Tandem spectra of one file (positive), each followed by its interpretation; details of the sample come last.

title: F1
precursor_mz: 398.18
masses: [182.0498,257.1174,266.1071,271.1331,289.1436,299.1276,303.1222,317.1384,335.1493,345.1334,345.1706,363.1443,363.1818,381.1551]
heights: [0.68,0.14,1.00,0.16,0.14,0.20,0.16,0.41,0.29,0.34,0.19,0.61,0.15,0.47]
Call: No formula scored well. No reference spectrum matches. Observed at 303 s.

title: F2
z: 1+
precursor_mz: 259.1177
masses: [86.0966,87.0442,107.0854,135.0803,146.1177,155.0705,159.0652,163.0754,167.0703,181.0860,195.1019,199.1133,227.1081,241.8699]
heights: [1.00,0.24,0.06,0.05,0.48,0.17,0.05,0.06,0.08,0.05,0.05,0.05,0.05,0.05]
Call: Low-mass fragments fit 159.0652 C7H11O4+, 155.0705 C8H11O3+, 135.0803 C9H11O+, 107.0854 C8H11+, 87.0442 C4H7O2+, 86.0966 C5H12N+. No formula scored well. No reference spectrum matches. Observed at 299 s.

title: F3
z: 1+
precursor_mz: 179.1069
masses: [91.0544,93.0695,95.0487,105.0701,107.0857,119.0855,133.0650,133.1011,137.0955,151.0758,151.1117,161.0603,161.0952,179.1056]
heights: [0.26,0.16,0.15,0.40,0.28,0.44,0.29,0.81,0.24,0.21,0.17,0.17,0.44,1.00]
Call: Low-mass fragments fit 151.1117 C10H15O+, 151.0758 C9H11O2+, 133.1011 C10H13+, 119.0855 C9H11+, 107.0857 C8H11+, 105.0701 C8H9+, 93.0695 C7H9+, 91.0544 C7H7+. No formula scored well. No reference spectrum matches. Observed at 297 s.

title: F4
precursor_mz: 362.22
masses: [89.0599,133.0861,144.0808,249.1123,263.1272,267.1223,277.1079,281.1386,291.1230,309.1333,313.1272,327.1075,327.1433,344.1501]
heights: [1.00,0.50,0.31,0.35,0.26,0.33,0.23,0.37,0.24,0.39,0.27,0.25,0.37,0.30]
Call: Reads as calcium adduct ion (CaC16H36NO5+). Observed at 299 s.

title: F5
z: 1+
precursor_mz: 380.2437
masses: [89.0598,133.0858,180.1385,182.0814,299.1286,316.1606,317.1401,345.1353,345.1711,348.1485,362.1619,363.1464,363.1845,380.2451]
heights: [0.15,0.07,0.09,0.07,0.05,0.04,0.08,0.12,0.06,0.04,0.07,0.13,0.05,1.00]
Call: Low-mass fragments fit 133.0858 C6H13O3+, 89.0598 C4H9O2+. No formula scored well. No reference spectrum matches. Observed at 297 s.

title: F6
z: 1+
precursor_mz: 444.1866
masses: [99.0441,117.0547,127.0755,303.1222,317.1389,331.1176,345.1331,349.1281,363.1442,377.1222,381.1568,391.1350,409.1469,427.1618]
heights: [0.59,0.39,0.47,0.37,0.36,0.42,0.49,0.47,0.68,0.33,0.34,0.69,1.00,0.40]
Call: Low-mass fragments fit 127.0755 C7H11O2+, 117.0547 C5H9O3+, 99.0441 C5H7O2+. No formula scored well. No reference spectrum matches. Observed at 298 s.

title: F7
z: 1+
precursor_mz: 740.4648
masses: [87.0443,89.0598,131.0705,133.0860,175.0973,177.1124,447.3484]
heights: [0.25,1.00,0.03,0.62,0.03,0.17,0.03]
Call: Low-mass fragments fit 133.0860 C6H13O3+, 89.0598 C4H9O2+, 87.0443 C4H7O2+. No formula scored well. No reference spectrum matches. Observed at 300 s.

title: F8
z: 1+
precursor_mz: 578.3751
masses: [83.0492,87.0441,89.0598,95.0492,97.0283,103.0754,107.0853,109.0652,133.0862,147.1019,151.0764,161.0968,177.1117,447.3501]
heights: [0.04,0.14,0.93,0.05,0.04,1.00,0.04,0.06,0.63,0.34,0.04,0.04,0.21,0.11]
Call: Low-mass fragments fit 147.1019 C7H15O3+, 133.0862 C6H13O3+, 109.0652 C7H9O+, 103.0754 C5H11O2+, 89.0598 C4H9O2+, 87.0441 C4H7O2+. No formula scored well. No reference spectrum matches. Observed at 299 s.

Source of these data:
Source given for the study: environmental samples
Mass spectrometer: Q Exactive
Preparation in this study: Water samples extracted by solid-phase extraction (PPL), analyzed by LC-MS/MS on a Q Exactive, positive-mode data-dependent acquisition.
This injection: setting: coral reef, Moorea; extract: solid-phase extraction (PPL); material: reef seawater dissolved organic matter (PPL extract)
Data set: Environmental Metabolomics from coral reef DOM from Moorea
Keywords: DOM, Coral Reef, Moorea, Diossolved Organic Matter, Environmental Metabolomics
